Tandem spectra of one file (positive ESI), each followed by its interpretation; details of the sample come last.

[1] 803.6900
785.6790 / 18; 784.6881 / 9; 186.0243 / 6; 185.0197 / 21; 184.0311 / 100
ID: Ion formula probably C46H94N2O6P+. What was isolated is the M+2 isotope of that ion. RT = 1433 s

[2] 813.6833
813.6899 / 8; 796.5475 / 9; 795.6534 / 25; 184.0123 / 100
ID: Composition C47H94N2O6P+; not identified further. A better scan would help confirm this. RT = 1435 s

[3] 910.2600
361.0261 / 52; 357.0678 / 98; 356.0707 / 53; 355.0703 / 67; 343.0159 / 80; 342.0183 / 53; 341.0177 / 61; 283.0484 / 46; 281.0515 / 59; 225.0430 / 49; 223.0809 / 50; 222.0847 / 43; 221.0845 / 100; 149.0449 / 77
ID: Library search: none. No confident formula. Low-mass fragments fit 149.0449 C5H9O5+. RT = 1440 s

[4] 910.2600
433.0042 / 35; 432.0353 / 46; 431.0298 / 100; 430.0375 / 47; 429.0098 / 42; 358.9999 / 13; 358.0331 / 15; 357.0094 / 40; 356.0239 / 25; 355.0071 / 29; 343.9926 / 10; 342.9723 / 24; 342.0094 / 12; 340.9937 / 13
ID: Ion formula probably C40H48NO23+. RT = 1440 s.
Assigned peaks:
- 431.0298 = C12H15O17+
- 430.0375 = C16H14O14+•
- 358.0331 = C17H10O9+•
- 357.0094 = C13H9O12+
- 356.0239 = C13H10NO11+
- 342.0094 = C12H8NO11+

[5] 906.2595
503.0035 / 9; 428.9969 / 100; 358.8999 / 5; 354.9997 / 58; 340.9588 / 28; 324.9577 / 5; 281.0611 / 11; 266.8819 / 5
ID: Reads as siloxane background ion. A better scan would help confirm this. RT = 1447 s

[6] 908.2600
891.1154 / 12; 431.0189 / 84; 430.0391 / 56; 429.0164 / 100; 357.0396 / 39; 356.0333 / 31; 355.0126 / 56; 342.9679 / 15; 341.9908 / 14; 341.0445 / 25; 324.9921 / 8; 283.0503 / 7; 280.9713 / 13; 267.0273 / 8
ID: Reads as siloxane background ion. A better scan would help confirm this. RT = 1449 s

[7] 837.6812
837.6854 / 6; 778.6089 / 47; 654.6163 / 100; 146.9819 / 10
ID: Probably SM 42:1;O2, C47H95N2O6P, as [M+Na]+. RT = 1461 s.
Assigned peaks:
- 837.6854 = C47H95N2NaO6P+ precursor
- 778.6089 = C44H86NNaO6P+ (loss of C3H9N)
- 146.9819 = C2H5NaO4P+

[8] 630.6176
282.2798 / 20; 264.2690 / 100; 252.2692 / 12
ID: Tentatively the lipid Cer 42:2;O2 (C42H81NO3, [M+H-H2O]+). RT = 1462 s.
Assigned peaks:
- 282.2798 = C18H36NO+
- 264.2690 = C18H34N+
- 252.2692 = C17H34N+

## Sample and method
Source: Homo sapiens
Instrument: LTQ Velos ETD
Study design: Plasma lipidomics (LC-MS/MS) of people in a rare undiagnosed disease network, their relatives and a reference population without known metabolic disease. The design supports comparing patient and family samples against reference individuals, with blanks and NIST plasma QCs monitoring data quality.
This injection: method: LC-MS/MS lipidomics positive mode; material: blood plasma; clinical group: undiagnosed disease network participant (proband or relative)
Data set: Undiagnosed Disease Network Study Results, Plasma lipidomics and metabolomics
